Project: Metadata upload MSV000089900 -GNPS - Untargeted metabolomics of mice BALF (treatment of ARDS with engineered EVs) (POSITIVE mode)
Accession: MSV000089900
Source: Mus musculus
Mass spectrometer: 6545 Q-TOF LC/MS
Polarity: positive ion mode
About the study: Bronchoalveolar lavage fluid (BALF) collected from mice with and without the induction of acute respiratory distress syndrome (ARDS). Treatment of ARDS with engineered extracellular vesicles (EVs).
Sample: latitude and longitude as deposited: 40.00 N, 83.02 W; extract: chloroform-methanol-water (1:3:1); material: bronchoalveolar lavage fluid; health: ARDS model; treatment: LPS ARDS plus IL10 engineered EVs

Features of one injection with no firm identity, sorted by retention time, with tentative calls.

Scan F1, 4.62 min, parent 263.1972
174.149 100 C9H20NO2+
130.085 38 C6H12NO2+
190.032 22
212.943 17
230.997 16
98.097 15 C6H12N+
97.098 15
55.051 14
244.918 14
62.982 13
Result: Tentative composition C12H27N2O4+.

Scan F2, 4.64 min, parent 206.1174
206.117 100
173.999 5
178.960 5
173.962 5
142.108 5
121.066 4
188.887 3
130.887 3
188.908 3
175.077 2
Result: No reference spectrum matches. No formula scored well.

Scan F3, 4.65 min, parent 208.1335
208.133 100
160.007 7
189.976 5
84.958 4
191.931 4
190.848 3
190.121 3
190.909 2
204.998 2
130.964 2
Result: Tentative composition C12H18NO2+.

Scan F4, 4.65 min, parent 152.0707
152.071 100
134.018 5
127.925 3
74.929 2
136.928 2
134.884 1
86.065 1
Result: Tentative composition C8H10NO2+.

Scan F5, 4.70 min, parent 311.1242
165.057 100 C12H7N+•
182.081 56 C9H12NO3+
136.075 45 C8H10NO+
202.084 21
130.048 16
294.095 12
192.033 12
165.141 11
221.862 11
274.897 10
Result: [M+H]+ of C14H18N2O6; probably Glutamyltyrosine, NC(CCC(=O)NC(Cc1ccc(O)cc1)C(=O)O)C(=O)O or a near isomer. Likely class: Carboxylic acids and derivatives.
Candidates for C14H18N2O6 [M+H]+, with the chance of each: Glutamyltyrosine, NC(CCC(=O)NC(Cc1ccc(O)cc1)C(=O)O)C(=O)O, p=45% | alpha-Glutamyl-Tyrosine, NC(CCC(=O)O)C(=O)NC(Cc1ccc(O)cc1)C(=O)O, p=8% | NC(CCC(=O)NC(Cc1cccc(O)c1)C(=O)O)C(=O)O (in silico), p=3% | something else, p=44%

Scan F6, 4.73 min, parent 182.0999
58.065 100 C3H8N+
136.932 66
182.100 48 C10H16NS+ precursor
84.959 16
118.922 13
164.069 9
124.995 9
120.005 9
125.107 7
132.030 6
Result: Likely formula C10H15NS ([M+H]+, ion C10H16NS+).

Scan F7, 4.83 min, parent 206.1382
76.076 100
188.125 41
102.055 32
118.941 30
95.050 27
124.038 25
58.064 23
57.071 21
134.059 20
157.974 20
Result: Tentatively Dexpanthenol, CC(C)(CO)C(O)C(=O)NCCCO (C9H19NO4, [M+H]+).

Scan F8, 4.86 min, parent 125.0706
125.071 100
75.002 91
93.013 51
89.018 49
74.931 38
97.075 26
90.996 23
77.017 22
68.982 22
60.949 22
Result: Tentative composition C6H9N2O+. This spectrum alone may not be enough to confirm it. Much of the strong signal is not assigned to this ion.

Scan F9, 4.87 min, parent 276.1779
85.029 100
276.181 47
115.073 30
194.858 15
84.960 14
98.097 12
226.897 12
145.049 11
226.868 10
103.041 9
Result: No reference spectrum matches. No formula scored well.

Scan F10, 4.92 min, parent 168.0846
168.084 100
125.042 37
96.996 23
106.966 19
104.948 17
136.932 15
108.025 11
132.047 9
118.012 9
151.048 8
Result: Tentative composition C9H14NS+.

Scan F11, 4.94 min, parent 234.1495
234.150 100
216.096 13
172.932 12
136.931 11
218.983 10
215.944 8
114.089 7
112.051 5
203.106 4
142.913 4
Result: Tentative composition C14H20NO2+.

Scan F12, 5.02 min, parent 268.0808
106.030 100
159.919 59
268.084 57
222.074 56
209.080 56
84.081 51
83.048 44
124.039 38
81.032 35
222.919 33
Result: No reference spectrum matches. No formula scored well. Precursor loses CH2O2 to 222.074.

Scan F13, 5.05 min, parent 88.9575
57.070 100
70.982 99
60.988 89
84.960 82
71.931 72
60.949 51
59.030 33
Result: Likely inorganic or metal-containing ion.

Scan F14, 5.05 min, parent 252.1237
72.080 100 C4H10N+
163.037 79
207.066 31 C11H11O4+
90.091 19 C4H12NO+
206.082 19 C11H12NO3+
126.124 16
197.892 15
58.063 14
204.137 11
170.063 10
Result: Likely formula C13H17NO4 ([M+H]+, ion C13H18NO4+).
Candidates for C13H17NO4 [M+H]+, with the chance of each: COC(=O)c1ccc(C(=O)OCCN(C)C)cc1, p=15% | CN(C)CCOC(=O)c1ccc2c(c1)OCCO2, p=10% | something else, p=75%

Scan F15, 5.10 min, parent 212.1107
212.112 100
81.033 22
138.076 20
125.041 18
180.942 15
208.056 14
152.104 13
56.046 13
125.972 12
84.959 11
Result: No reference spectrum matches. No formula scored well.

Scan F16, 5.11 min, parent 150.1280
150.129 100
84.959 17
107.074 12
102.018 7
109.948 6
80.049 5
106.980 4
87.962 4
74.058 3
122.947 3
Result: Tentative composition C10H16N+.

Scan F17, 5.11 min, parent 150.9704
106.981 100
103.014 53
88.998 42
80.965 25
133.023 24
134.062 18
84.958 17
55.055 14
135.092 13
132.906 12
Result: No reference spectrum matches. No formula scored well. Precursor loses CO2 to 106.981.

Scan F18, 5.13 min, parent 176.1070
176.107 100 C11H14NO+ precursor
108.044 32 C6H6NO+
107.074 7 C7H9N+•
146.057 6
134.056 5
84.958 5
70.036 5
106.981 5
68.998 5
148.076 3 C9H10NO+
Result: Likely formula C11H13NO ([M+H]+, ion C11H14NO+).

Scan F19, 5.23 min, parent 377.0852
377.085 100 C16H18NaO9+ precursor
215.054 72 C7H12NaO6+
185.023 46
359.076 36 C16H16NaO8+
163.040 26 C9H7O3+
197.041 20
286.036 17
273.107 15
246.116 14
173.047 11
Result: Tentatively Chlorogenic Acid, O=C(C=Cc1ccc(O)c(O)c1)OC1CC(O)(C(=O)O)CC(O)C1O or a related isomer (C16H18O9, [M+Na]+).
Candidates for C16H18O9 [M+Na]+, with the chance of each: Chlorogenic Acid, O=C(C=Cc1ccc(O)c(O)c1)OC1CC(O)(C(=O)O)CC(O)C1O, p=22% | O=C(C=Cc1ccc(O)c(O)c1)OC1CC(O)CC(O)(C(=O)O)C1O, p=5% | O=C(C=Cc1ccc(O)c(O)c1)OC1CC(O)C(C(=O)O)C(O)C1O, p=5% | 1-Caffeoylquinic acid, O=C(C=Cc1ccc(O)c(O)c1)OC1(C(=O)O)CC(O)C(O)C(O)C1, p=3% | something else, p=65%

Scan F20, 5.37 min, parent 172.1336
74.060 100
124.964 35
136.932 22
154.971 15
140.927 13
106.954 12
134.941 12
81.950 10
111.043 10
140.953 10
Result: Likely formula C9H17NO2 ([M+H]+, ion C9H18NO2+). Much of the strong signal is not assigned to this ion.

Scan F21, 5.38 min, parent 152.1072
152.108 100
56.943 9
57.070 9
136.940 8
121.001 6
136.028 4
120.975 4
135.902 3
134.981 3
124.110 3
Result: Tentative composition C9H14NO+.

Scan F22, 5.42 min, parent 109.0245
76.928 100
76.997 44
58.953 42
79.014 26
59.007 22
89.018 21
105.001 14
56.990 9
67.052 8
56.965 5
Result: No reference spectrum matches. No formula scored well. Precursor loses HF to 89.018, CH2O to 79.014, CH4O to 76.997.

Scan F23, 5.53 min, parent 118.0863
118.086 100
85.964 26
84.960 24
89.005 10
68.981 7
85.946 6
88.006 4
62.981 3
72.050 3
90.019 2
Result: Tentative composition C5H12NO2+.

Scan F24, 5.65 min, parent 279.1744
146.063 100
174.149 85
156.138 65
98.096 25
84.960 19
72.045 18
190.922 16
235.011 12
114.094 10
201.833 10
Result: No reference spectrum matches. Candidate ion formulas, none certain: C12H27N2O3S+, score 0.23.

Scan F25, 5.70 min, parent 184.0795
60.044 100 C2H6NO+
184.080 43 C9H14NOS+ precursor
125.043 32 C7H9S+
105.070 19 C8H9+
131.912 13
139.078 13
109.007 12
152.974 9
138.053 9
58.961 8
Result: Likely formula C9H13NOS ([M+H]+, ion C9H14NOS+).
Candidates for C9H13NOS [M+H]+, with the chance of each: Ulotaront, CNCC1OCCc2ccsc21, p=13% | Cc1cc2c(s1)CC(CO)NC2, p=5% | N-[2-(4H-thiopyran-2-yl)ethyl]acetamide, CC(=O)NCCC1=CCC=CS1, p=5% | something else, p=77%

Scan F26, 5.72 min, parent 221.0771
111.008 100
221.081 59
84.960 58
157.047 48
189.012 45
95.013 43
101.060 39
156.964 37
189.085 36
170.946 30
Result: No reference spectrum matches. No formula scored well.

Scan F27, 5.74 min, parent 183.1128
165.103 100 C9H13N2O+
109.076 51 C6H9N2+
136.931 37
133.025 36
183.113 33 C9H15N2O2+ precursor
137.108 26 C8H13N2+
147.091 23 C9H11N2+
132.069 20 C8H8N2+•
81.957 16
121.009 16
Result: Likely formula C9H14N2O2 ([M+H]+, ion C9H15N2O2+).

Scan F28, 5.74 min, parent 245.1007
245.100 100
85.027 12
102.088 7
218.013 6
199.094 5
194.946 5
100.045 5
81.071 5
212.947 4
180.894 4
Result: Tentative composition C9H18NaO6+. Another ion of the same compound would help confirm this.

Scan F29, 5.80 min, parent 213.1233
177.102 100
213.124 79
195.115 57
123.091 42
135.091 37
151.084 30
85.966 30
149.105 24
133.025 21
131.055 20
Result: Likely formula C10H16N2O3 ([M+H]+, ion C10H17N2O3+).

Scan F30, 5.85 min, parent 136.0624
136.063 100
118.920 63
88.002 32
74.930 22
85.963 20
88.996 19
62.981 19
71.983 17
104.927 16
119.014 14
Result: Tentative composition C5H6N5+. Much of the strong signal is not assigned to this ion.

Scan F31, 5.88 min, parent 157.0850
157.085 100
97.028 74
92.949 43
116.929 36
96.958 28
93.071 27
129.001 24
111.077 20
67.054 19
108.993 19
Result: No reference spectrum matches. No formula scored well.

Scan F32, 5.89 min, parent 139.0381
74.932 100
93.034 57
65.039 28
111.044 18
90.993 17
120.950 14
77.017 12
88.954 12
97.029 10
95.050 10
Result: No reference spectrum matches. No formula scored well.

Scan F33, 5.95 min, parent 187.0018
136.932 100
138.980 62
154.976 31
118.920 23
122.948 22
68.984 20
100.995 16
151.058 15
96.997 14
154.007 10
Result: Likely inorganic or metal-containing ion. This scan alone may not settle the call.

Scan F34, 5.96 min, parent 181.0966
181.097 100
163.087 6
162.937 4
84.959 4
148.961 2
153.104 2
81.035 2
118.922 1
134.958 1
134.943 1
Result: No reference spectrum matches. No formula scored well. Precursor loses H2O to 163.087.
